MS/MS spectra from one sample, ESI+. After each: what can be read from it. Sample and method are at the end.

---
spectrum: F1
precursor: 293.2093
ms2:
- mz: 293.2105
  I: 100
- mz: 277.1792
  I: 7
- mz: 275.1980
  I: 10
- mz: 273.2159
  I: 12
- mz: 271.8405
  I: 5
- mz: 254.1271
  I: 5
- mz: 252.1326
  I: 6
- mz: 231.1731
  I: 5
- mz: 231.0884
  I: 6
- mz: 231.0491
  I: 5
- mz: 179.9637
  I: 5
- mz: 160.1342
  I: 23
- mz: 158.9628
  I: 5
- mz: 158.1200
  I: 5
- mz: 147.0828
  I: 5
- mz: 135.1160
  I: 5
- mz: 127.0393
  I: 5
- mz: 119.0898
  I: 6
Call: Ion formula probably C16H30NaO3+. Another ion of the same compound would help confirm this. tR 4.4 min.

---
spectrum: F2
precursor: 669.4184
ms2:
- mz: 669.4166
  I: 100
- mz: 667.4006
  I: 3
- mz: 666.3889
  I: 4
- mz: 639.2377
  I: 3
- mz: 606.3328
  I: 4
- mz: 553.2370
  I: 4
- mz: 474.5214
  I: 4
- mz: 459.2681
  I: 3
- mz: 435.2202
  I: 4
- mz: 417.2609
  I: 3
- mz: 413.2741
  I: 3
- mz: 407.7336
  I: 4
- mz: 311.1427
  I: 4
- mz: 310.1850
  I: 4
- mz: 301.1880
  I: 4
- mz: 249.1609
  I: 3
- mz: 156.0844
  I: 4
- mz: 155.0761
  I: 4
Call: Ion formula probably C34H62NaO11+. Another ion of the same compound would help confirm this. tR 5.3 min.

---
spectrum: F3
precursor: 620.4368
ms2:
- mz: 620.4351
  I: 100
  label: "C32H62NO10+ precursor"
- mz: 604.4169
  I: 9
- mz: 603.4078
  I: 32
  label: "C32H59O10+ (loss of NH3)"
- mz: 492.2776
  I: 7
  label: "C23H42NO10+"
- mz: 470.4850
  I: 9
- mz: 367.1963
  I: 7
  label: "C16H31O9+"
- mz: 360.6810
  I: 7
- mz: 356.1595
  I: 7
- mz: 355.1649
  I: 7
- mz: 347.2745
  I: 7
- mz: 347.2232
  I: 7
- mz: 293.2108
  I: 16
  label: "C18H29O3+"
- mz: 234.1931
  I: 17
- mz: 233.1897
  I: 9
  label: "C16H25O+"
- mz: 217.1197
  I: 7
  label: "C14H17O2+"
- mz: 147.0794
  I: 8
  label: "C10H11O+"
- mz: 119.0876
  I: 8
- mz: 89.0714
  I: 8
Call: Ion formula C32H62NO10+; adduct and structure open. A better scan would help confirm this. (p = 0.94). tR 5.4 min.

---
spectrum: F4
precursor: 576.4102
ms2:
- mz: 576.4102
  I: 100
  label: "C30H58NO9+ precursor"
- mz: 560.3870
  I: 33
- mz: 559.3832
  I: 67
  label: "C30H55O9+ (loss of NH3)"
- mz: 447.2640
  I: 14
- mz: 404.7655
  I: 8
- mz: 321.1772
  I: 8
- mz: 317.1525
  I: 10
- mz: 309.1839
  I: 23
  label: "C21H25O2+"
- mz: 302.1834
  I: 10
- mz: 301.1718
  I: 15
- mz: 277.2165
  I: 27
  label: "C18H29O2+"
- mz: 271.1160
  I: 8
  label: "C13H19O6+"
- mz: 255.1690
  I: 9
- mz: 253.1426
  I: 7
  label: "C14H21O4+"
- mz: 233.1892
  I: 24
  label: "C16H25O+"
- mz: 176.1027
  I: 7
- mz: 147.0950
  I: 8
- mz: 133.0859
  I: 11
  label: "C6H13O3+"
Call: Tentatively Anapoe-X-114, CC(C)(C)CC(C)(C)c1ccc(OCCOCCOCCOCCOCCOCCOCCOCCO)cc1 (C30H54O9, [M+NH4]+). A better scan would help confirm this. (p = 0.67). tR 5.4 min.
Structure candidates for C30H54O9 [M+NH4]+, most likely first: 0.67 Anapoe-X-114, CC(C)(C)CC(C)(C)c1ccc(OCCOCCOCCOCCOCCOCCOCCOCCO)cc1; 0.03 CCCCCCCCc1ccc(OCCOCCOCCOCCOCCOCCOCCOCCO)cc1; 0.30 not listed

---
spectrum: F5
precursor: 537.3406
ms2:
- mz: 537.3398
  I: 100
  label: "C28H50NaO8+ precursor"
- mz: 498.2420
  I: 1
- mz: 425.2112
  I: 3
  label: "C20H34NaO8+"
- mz: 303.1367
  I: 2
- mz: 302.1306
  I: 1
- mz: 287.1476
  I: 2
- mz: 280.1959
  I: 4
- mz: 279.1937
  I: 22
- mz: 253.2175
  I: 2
  label: "C16H29O2+"
- mz: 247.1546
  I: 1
  label: "C12H23O5+"
- mz: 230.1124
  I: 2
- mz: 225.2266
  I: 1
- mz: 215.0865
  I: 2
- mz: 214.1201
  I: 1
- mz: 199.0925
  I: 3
  label: "C8H16NaO4+"
- mz: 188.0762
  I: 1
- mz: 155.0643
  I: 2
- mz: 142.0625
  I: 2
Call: C28H50NaO8+; most likely C28H50O8 as [M+Na]+. No structure assigned. (p = 0.74). tR 5.4 min.
Structure candidates for C28H50O8 [M+Na]+, most likely first: 0.38 CC(C)(C)CC(C)(C)c1ccc(OCCOCCOCCOCCOCCOCCOCCO)cc1; 0.62 not listed

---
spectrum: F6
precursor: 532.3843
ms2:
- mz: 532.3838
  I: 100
  label: "C28H54NO8+ precursor"
- mz: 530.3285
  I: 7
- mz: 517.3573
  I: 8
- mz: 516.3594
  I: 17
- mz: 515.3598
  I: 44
  label: "C28H51O8+ (loss of NH3)"
- mz: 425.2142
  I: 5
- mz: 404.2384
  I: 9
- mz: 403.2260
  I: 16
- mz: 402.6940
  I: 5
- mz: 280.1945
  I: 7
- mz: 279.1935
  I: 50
  label: "C17H27O3+"
- mz: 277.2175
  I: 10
  label: "C18H29O2+"
- mz: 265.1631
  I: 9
  label: "C12H25O6+"
- mz: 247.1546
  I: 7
  label: "C12H23O5+"
- mz: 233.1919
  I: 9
  label: "C16H25O+"
- mz: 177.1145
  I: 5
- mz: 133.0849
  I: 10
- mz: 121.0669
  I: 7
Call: Tentatively CC(C)(C)CC(C)(C)c1ccc(OCCOCCOCCOCCOCCOCCOCCO)cc1 (C28H50O8, [M+NH4]+). A better scan would help confirm this. (p = 0.66). tR 5.4 min.
Structure candidates for C28H50O8 [M+NH4]+, most likely first: 0.66 CC(C)(C)CC(C)(C)c1ccc(OCCOCCOCCOCCOCCOCCOCCO)cc1; 0.03 CCCCCC(C)(C)c1ccc(OCCOCCOCCOCCOCCOCCOCCO)cc1; 0.31 not listed

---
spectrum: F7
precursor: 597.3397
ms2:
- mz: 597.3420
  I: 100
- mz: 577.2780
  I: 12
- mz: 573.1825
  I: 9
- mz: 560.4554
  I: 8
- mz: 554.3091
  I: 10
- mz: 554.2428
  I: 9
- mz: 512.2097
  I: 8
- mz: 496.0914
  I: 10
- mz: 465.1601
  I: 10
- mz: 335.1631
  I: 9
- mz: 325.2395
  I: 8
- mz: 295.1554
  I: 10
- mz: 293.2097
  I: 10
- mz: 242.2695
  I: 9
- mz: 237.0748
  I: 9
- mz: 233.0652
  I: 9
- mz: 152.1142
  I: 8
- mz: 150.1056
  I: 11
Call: Ion formula probably C30H54KO9+. Another ion of the same compound would help confirm this. tR 5.4 min.

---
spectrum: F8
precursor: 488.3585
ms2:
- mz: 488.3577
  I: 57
  label: "C26H50NO7+ precursor"
- mz: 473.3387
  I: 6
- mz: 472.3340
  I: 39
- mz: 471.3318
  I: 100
  label: "C26H47O7+ (loss of NH3)"
- mz: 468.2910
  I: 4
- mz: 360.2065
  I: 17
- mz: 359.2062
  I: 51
  label: "C18H31O7+"
- mz: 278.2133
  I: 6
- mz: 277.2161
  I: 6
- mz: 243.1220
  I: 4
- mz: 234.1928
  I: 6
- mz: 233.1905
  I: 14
  label: "C16H25O+"
- mz: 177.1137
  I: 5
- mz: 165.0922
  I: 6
  label: "C10H13O2+"
- mz: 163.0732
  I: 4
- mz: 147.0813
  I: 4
  label: "C10H11O+"
- mz: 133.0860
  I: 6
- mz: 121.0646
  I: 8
  label: "C8H9O+"
Call: [M+NH4]+ of C26H46O7, probably CC(C)(C)CC(C)(C)c1ccc(OCCOCCOCCOCCOCCOCCO)cc1. Class: Benzene and substituted derivatives. (p = 0.75). tR 5.5 min.
Structure candidates for C26H46O7 [M+NH4]+, most likely first: 0.75 CC(C)(C)CC(C)(C)c1ccc(OCCOCCOCCOCCOCCOCCO)cc1; 0.25 not listed

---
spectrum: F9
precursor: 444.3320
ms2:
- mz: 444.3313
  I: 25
  label: "C24H46NO6+ precursor"
- mz: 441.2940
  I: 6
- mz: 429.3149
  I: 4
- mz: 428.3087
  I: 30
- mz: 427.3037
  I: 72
  label: "C24H43O6+ (loss of NH3)"
- mz: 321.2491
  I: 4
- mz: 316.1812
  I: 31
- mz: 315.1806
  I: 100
  label: "C16H27O6+"
- mz: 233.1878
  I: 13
  label: "C16H25O+"
- mz: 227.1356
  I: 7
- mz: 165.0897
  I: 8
  label: "C10H13O2+"
- mz: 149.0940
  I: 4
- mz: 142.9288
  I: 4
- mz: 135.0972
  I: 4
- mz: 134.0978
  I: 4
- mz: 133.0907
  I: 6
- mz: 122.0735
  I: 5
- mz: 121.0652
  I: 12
  label: "C8H9O+"
Call: [M+NH4]+ of C24H42O6, probably CC(C)(C)CC(C)(C)c1ccc(OCCOCCOCCOCCOCCO)cc1. (p = 0.72). tR 5.5 min.
Structure candidates for C24H42O6 [M+NH4]+, most likely first: 0.72 CC(C)(C)CC(C)(C)c1ccc(OCCOCCOCCOCCOCCO)cc1; 0.05 CCCCCC(C)(C)c1ccc(OCCOCCOCCOCCOCCO)cc1; 0.23 not listed

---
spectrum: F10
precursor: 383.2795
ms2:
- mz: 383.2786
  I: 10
  label: "C22H39O5+ precursor"
- mz: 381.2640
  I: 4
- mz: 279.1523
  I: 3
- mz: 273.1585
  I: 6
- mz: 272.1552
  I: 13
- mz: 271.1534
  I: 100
  label: "C14H23O5+"
- mz: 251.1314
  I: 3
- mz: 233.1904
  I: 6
  label: "C16H25O+"
- mz: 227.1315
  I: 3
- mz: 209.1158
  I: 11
  label: "C12H17O3+"
- mz: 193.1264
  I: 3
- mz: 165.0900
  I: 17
  label: "C10H13O2+"
- mz: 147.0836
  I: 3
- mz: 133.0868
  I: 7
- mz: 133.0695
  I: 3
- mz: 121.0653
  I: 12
  label: "C8H9O+"
- mz: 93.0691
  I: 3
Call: Tentatively Triton X-45(n=4), CC(C)(C)CC(C)(C)c1ccc(OCCOCCOCCOCCO)cc1 (C22H38O5, [M+H]+). (p = 0.66). tR 5.5 min.
Structure candidates for C22H38O5 [M+H]+, most likely first: 0.66 Triton X-45(n=4), CC(C)(C)CC(C)(C)c1ccc(OCCOCCOCCOCCO)cc1; 0.04 CCCCCC(C)(C)c1ccc(OCCOCCOCCOCCO)cc1; 0.30 not listed

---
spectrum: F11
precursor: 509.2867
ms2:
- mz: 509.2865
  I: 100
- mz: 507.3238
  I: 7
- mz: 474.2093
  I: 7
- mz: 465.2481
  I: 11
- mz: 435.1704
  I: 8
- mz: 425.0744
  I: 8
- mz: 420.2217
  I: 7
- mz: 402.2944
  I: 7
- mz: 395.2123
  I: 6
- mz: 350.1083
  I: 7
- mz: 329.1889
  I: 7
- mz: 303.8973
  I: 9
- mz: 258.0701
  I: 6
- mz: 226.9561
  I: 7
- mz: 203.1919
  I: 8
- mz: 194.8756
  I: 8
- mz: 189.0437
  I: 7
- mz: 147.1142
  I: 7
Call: Ion formula C26H46KO7+; adduct and structure open. Another ion of the same compound would help confirm this. tR 5.5 min.

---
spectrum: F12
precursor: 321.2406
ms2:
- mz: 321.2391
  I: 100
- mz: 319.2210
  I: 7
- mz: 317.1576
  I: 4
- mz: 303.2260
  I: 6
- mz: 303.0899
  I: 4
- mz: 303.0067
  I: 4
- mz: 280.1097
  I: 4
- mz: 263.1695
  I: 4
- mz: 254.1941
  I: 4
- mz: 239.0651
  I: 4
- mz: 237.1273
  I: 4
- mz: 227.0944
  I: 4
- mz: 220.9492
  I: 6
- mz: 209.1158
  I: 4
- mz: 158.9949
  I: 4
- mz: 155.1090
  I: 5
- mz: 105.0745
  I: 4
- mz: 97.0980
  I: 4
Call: Ion formula probably C20H33O3+. A better scan would help confirm this. tR 6.0 min.

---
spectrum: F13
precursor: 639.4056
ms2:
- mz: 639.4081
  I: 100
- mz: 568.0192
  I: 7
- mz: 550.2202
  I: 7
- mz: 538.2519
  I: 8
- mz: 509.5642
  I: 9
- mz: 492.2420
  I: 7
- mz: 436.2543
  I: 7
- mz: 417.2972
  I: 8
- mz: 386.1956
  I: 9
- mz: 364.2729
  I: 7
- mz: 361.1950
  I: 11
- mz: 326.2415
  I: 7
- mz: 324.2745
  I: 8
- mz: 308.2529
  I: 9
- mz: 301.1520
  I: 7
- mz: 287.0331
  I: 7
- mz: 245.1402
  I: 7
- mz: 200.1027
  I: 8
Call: Ion formula probably C33H60NaO10+. Another ion of the same compound would help confirm this. tR 6.1 min.

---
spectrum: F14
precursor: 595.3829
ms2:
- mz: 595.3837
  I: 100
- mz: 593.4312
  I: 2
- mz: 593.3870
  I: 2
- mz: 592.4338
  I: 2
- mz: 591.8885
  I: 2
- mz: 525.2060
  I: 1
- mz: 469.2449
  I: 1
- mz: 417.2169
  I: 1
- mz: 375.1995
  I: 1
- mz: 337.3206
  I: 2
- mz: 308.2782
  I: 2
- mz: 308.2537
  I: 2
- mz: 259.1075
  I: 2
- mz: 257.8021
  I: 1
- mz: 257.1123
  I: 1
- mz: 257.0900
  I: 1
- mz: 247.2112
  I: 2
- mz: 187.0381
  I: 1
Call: Ion formula probably C31H56NaO9+. Another ion of the same compound would help confirm this. tR 6.2 min.

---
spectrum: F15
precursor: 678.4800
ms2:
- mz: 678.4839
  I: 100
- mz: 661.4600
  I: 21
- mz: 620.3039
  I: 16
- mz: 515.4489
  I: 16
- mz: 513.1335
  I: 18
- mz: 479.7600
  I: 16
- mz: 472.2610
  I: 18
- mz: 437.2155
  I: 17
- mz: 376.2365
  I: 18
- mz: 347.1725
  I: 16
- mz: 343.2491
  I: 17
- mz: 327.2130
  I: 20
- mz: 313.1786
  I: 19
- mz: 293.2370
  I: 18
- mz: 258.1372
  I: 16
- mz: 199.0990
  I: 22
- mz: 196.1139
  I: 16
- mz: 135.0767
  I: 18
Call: Ion formula probably C35H68NO11+. A better scan would help confirm this. tR 6.2 min.

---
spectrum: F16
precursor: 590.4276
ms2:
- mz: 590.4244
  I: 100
  label: "C31H60NO9+ precursor"
- mz: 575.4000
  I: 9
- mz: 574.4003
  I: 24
  label: "C30H56NO9+ (loss of CH4)"
- mz: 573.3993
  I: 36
  label: "C31H57O9+ (loss of NH3)"
- mz: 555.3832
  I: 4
  label: "C31H55O8+ (loss of H2O + NH3)"
- mz: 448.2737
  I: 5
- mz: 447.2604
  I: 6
  label: "C22H39O9+"
- mz: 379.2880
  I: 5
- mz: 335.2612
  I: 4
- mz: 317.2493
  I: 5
  label: "C21H33O2+"
- mz: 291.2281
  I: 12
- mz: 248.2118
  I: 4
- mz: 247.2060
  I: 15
  label: "C17H27O+"
- mz: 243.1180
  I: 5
  label: "C19H15+"
- mz: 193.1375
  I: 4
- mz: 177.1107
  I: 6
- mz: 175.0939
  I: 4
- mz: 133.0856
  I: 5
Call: Ion formula probably C31H60NO9+. (p = 0.71). tR 6.3 min.

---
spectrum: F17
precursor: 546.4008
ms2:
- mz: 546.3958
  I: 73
  label: "C29H56NO8+ precursor"
- mz: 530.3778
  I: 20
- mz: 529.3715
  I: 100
  label: "C29H53O8+ (loss of NH3)"
- mz: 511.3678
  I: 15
  label: "C29H51O7+ (loss of H2O + NH3)"
- mz: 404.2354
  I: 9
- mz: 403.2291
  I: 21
  label: "C20H35O8+"
- mz: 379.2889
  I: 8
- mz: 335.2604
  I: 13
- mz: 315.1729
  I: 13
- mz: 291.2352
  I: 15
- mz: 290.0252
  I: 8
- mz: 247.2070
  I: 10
  label: "C17H27O+"
- mz: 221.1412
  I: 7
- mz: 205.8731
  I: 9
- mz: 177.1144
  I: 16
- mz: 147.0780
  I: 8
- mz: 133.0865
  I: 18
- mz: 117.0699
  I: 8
  label: "C9H9+"
Call: [M+NH4]+ of C29H52O8; a weak lead is CCCCCCCCCc1ccc(OCCOCCOCCOCCOCCOCCOCCO)cc1 or something close to it. A better scan would help confirm this. (p = 0.51). tR 6.3 min.
Structure candidates for C29H52O8 [M+NH4]+, most likely first: 0.17 CCCCCCC(C)(C)c1ccc(OCCOCCOCCOCCOCCOCCOCCO)cc1; 0.10 CCCCCCCCCc1ccc(OCCOCCOCCOCCOCCOCCOCCO)cc1; 0.73 not listed

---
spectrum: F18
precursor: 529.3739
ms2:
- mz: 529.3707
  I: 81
  label: "C29H53O8+ precursor"
- mz: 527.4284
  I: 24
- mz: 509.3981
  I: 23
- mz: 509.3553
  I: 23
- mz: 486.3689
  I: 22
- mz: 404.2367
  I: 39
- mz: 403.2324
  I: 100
  label: "C20H35O8+"
- mz: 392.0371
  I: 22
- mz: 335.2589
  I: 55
  label: "C21H35O3+"
- mz: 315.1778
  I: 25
  label: "C16H27O6+"
- mz: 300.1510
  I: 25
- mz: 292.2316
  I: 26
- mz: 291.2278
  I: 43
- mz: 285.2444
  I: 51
  label: "C17H33O3+"
- mz: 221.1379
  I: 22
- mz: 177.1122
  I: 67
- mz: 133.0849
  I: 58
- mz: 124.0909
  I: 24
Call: C29H53O8+; most likely C29H52O8 as [M+H]+. No structure assigned. A better scan would help confirm this. (p = 0.82). tR 6.3 min.
Structure candidates for C29H52O8 [M+H]+, most likely first: 0.08 CCCCCCC(C)(C)c1ccc(OCCOCCOCCOCCOCCOCCOCCO)cc1; 0.06 CCCCCCCCCc1ccc(OCCOCCOCCOCCOCCOCCOCCO)cc1; 0.86 not listed

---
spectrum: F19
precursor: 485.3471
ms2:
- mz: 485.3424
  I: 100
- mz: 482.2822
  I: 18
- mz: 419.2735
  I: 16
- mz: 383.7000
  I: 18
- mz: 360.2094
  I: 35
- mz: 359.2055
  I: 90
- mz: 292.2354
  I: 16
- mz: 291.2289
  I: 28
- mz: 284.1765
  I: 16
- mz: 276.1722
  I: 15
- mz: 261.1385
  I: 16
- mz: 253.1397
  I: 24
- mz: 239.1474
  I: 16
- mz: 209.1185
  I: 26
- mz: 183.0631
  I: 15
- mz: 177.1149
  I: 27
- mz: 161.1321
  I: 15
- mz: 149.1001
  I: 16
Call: Ion formula probably C27H49O7+. A better scan would help confirm this. Much of the strong signal is not assigned to this ion. tR 6.4 min.

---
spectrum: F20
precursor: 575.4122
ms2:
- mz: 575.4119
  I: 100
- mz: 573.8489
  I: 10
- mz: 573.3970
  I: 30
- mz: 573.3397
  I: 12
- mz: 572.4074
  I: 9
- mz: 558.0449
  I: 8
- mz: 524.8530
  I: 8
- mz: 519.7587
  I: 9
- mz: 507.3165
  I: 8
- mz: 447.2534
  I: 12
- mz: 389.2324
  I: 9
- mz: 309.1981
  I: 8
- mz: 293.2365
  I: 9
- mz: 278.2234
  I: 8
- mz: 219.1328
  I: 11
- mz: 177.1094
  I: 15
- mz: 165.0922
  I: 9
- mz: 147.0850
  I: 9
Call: Ion formula probably C29H60NaO9+. Another ion of the same compound would help confirm this. tR 6.4 min.

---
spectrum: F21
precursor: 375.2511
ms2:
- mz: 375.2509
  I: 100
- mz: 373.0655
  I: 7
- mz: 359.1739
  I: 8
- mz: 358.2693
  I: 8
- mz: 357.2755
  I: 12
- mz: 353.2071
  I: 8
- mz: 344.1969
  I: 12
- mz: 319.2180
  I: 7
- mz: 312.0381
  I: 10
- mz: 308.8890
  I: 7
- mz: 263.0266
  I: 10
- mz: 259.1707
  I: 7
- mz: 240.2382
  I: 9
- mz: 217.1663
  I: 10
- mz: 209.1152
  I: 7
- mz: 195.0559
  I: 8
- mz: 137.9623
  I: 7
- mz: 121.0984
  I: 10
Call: Ion formula probably C21H36NaO4+. Another ion of the same compound would help confirm this. tR 6.4 min.

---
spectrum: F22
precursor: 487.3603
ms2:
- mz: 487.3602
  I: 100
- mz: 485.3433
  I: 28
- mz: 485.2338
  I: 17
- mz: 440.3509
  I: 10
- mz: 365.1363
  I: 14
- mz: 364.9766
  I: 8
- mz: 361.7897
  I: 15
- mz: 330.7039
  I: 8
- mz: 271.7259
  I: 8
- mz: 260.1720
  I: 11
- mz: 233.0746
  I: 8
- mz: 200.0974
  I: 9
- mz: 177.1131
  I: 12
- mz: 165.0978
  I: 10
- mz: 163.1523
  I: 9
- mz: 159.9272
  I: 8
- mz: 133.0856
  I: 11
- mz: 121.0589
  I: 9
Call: Ion formula probably C25H52NaO7+. Another ion of the same compound would help confirm this. tR 6.4 min.

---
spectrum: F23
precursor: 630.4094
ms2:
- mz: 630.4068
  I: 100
  label: "C33H57N3NaO7+ precursor"
- mz: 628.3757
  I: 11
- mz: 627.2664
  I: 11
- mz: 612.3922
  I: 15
  label: "C33H55N3NaO6+ (loss of H2O)"
- mz: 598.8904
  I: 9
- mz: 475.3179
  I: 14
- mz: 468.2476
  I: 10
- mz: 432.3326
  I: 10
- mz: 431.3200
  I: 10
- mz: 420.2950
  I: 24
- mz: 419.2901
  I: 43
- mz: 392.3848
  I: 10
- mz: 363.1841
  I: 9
  label: "C20H27O6+"
- mz: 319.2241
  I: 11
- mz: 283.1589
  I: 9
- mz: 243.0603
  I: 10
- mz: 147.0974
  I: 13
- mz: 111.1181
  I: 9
  label: "C8H15+"
Call: Ion formula probably C33H57N3NaO7+. (p = 0.57). tR 6.4 min.
Structure candidates for C33H57N3O7 [M+Na]+, most likely first: 0.29 Malyngamide X, CCCCCCCC(CC=CCCC(=O)N(C)C(C)C(=O)NC(C)C(O)C(C)C(=O)N1C(=O)C=C(OC)C1C(C)C)OC; 0.71 not listed

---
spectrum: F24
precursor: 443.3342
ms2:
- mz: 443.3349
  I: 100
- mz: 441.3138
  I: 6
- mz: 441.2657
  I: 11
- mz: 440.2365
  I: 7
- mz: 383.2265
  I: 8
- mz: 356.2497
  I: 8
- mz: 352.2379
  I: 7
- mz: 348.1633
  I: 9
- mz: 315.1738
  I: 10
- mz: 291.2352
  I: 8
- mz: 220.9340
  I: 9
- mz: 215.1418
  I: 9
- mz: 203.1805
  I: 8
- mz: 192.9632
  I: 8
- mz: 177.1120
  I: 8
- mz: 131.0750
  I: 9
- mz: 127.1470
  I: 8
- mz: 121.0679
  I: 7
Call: Ion formula probably C23H48NaO6+. Another ion of the same compound would help confirm this. tR 6.5 min.

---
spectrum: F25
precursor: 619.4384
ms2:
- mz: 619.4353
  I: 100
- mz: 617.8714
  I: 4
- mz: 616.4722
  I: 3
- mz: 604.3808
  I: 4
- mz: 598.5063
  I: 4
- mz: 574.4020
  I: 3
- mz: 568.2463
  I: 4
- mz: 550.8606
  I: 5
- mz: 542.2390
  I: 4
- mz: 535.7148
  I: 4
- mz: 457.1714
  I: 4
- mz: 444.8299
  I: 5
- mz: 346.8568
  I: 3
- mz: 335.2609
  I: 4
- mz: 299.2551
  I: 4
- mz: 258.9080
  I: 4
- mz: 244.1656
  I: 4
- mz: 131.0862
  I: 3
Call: Ion formula probably C31H64NaO10+. Another ion of the same compound would help confirm this. tR 6.5 min.

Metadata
Organism: Cyanobacteria
Mass spectrometer: maXis
Preparation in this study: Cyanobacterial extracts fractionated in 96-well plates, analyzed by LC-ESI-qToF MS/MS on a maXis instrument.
This injection: method: LC-ESI-qToF MS/MS, maXis
Study: Cyanobacteria
Repository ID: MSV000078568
